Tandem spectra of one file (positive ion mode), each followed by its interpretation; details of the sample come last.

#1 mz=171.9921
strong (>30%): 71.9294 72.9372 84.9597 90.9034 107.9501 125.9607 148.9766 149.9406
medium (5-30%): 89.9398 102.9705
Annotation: Reads as inorganic or metal-containing ion. It comes off at 13 s. CE 40.

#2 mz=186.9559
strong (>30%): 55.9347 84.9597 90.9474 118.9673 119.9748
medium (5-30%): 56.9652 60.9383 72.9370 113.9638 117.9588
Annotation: Reads as inorganic or metal-containing ion. The spectrum may be mixed. It comes off at 13 s. CE 40.

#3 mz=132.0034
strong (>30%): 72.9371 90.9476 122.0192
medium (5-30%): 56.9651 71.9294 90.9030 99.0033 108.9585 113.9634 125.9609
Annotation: Reads as inorganic or metal-containing ion. The spectrum may be mixed. It comes off at 14 s. CE 40.

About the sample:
Source: Canis lupus familiaris
MS platform: Thermo Q Exactive Orbitrap
This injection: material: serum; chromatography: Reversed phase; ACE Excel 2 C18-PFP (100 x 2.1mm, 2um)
Project: Canine Diabetes - Preliminary Evaluation of Testing Methods
